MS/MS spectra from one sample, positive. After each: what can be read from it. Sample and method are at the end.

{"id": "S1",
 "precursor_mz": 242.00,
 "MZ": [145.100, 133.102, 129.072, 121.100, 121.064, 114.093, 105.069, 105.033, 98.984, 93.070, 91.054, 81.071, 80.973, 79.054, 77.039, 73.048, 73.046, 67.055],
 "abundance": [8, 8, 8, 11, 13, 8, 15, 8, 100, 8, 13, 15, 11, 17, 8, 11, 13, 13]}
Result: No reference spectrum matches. No confident formula. Retention 339 s.

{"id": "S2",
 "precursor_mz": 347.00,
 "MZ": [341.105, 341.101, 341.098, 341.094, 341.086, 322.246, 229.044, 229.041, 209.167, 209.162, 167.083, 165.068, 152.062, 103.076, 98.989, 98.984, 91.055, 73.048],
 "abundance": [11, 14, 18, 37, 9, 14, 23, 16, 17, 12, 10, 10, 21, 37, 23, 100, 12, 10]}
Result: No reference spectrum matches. No confident formula. Retention 339 s.

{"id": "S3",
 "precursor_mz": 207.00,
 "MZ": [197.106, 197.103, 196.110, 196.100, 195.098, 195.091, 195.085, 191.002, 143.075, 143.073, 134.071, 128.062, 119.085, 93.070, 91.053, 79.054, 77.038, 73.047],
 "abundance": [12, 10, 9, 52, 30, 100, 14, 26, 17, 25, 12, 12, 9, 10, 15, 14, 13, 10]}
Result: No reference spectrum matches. No confident formula. Retention 339 s.

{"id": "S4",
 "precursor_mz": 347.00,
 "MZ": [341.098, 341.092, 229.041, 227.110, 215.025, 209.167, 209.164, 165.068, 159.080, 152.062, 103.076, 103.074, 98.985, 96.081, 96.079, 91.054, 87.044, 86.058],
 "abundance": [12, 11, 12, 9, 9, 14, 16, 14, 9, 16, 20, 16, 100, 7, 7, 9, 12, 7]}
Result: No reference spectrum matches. No confident formula. Fragments with one fitting formula: 96.081 C6H10N+, 91.054 C7H7+, 87.044 C4H7O2+. Retention 339 s.

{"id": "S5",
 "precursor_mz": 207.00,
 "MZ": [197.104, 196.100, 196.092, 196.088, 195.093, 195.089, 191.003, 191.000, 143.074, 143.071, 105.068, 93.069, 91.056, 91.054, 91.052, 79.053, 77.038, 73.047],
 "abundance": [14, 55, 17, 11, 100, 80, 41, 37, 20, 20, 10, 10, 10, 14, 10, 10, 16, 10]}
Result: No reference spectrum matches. No confident formula. Retention 339 s.

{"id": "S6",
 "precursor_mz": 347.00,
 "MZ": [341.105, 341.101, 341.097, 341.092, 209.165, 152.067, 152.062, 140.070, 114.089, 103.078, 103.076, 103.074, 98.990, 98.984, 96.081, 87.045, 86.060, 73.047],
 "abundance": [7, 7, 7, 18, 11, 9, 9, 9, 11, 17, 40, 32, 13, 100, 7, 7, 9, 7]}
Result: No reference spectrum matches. No confident formula. Fragments with one fitting formula: 96.081 C6H10N+, 87.045 C4H7O2+, 86.060 C4H8NO+. Retention 339 s.

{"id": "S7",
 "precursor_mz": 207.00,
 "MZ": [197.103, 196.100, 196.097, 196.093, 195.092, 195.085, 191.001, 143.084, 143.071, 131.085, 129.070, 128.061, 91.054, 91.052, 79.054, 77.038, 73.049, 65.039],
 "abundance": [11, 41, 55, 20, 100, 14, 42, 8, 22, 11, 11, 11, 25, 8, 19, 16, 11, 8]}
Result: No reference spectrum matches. No confident formula. Retention 340 s.

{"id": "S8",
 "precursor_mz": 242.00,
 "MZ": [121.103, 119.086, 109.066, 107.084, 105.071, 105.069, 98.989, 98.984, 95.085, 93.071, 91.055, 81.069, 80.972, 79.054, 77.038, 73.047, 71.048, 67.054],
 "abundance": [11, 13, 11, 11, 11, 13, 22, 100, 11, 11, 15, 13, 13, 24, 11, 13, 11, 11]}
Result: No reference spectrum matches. No confident formula. Retention 340 s.

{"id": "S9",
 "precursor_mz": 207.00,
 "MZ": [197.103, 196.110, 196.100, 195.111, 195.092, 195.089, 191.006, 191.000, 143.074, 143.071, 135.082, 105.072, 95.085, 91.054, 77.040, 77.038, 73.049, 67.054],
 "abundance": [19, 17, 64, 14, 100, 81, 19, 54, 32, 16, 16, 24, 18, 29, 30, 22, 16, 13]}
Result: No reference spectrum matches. No confident formula. Retention 340 s.

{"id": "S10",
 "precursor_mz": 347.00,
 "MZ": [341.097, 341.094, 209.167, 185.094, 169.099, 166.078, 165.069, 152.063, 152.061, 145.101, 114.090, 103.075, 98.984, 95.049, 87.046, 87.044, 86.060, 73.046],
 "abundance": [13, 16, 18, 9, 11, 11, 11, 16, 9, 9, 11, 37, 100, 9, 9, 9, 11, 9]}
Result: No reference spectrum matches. No confident formula. Fragments with one fitting formula: 103.075 C5H11O2+, 95.049 C6H7O+, 87.044 C4H7O2+, 86.060 C4H8NO+. Retention 340 s.

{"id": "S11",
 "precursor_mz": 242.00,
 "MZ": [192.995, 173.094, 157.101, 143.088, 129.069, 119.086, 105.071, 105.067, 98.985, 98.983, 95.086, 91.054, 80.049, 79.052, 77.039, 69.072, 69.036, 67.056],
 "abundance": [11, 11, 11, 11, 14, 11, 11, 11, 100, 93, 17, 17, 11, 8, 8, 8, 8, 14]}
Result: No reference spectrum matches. No confident formula. Retention 341 s.

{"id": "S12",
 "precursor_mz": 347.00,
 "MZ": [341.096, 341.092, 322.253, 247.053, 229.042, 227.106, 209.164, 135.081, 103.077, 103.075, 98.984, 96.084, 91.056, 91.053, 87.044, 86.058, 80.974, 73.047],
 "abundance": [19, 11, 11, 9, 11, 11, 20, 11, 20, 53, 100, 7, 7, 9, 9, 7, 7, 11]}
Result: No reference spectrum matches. No confident formula. Fragments with one fitting formula: 103.075 C5H11O2+, 87.044 C4H7O2+. Retention 341 s.

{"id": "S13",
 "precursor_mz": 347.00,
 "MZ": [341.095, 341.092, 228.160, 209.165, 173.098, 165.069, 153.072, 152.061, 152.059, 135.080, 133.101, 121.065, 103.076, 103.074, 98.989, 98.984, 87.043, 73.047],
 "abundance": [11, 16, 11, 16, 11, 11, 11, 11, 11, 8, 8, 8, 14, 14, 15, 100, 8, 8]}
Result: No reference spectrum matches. No confident formula. Fragments with one fitting formula: 135.080 C9H11O+, 121.065 C8H9O+. Retention 341 s.

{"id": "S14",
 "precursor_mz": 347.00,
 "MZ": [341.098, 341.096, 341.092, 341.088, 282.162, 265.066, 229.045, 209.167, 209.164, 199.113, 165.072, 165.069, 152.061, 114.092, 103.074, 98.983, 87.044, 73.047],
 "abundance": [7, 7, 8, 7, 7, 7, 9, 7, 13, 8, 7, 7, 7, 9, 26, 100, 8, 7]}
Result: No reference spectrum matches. No confident formula. Fragments with one fitting formula: 114.092 C6H12NO+, 87.044 C4H7O2+. Retention 341 s.

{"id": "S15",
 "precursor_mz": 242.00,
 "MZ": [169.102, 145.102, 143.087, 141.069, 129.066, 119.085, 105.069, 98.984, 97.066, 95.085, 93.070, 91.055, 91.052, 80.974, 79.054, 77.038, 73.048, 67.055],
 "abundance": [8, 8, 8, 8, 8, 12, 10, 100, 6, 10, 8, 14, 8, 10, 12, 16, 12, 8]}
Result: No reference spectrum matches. No confident formula. Retention 342 s.

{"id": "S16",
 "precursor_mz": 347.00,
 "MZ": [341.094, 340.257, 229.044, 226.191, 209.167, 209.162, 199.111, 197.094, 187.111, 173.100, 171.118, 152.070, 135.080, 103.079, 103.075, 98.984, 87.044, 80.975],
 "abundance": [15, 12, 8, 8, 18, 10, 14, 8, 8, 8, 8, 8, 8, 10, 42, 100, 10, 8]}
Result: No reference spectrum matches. No confident formula. Fragments with one fitting formula: 135.080 C9H11O+, 103.075 C5H11O2+, 87.044 C4H7O2+. Retention 342 s.

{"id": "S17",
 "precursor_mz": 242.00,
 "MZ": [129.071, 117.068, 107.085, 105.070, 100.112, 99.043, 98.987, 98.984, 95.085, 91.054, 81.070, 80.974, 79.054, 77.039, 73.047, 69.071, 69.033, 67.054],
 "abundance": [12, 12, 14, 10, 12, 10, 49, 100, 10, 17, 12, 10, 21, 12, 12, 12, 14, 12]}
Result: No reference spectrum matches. No confident formula. Retention 342 s.

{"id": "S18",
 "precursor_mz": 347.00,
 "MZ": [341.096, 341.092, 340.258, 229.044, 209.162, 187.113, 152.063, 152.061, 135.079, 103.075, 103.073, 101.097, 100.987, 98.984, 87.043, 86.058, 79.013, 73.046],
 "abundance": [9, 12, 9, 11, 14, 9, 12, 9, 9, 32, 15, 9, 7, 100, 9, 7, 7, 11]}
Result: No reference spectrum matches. No confident formula. Fragments with one fitting formula: 103.075 C5H11O2+. Retention 342 s.

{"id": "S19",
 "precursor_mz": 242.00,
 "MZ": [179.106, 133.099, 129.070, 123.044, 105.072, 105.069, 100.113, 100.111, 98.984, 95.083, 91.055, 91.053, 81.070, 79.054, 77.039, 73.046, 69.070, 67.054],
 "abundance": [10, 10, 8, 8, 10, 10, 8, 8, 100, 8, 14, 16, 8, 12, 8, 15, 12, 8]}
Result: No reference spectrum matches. No confident formula. Retention 343 s.

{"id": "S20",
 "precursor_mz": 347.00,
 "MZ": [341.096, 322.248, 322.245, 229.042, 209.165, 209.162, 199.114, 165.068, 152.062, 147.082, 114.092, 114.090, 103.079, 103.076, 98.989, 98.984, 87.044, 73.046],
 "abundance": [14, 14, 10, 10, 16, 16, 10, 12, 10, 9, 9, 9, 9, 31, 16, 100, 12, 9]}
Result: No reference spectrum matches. No confident formula. Fragments with one fitting formula: 114.092 C6H12NO+, 87.044 C4H7O2+. Retention 343 s.

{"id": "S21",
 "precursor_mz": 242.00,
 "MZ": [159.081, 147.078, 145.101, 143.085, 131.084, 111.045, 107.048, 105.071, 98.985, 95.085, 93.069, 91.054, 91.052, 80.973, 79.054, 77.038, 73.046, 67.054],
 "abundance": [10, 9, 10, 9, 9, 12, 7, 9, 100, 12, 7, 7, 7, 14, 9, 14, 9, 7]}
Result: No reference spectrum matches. No confident formula. Retention 343 s.

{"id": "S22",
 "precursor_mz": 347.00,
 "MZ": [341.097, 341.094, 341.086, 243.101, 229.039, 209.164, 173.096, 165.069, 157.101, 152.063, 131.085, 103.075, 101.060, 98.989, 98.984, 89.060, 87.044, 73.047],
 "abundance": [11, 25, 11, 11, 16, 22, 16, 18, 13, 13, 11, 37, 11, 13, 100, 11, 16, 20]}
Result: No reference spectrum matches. No confident formula. Fragments with one fitting formula: 103.075 C5H11O2+, 101.060 C5H9O2+, 89.060 C4H9O2+, 87.044 C4H7O2+. Retention 343 s.

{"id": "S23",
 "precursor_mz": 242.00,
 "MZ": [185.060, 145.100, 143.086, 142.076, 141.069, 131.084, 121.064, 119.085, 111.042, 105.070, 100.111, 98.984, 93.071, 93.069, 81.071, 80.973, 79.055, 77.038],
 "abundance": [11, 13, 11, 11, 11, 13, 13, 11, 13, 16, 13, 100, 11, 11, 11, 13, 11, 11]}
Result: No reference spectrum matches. No confident formula. Retention 343 s.

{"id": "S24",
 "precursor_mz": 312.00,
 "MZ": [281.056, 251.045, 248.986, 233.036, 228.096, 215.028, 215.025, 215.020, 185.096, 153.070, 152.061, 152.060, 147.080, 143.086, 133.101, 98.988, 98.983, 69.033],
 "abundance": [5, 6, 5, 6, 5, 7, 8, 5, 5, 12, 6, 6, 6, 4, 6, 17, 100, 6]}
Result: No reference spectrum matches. No confident formula. Retention 344 s.

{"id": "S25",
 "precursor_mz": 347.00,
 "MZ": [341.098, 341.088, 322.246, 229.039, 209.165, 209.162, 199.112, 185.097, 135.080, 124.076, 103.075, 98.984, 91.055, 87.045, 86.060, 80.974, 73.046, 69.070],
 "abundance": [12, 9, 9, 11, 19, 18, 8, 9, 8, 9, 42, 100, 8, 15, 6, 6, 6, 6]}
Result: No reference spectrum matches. No confident formula. Fragments with one fitting formula: 135.080 C9H11O+, 124.076 C7H10NO+, 103.075 C5H11O2+, 86.060 C4H8NO+, 69.070 C5H9+. Retention 344 s.

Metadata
Species named by the depositors: Water
Method: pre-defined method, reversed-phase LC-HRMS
Material: drinking water passive sampler extract
Repository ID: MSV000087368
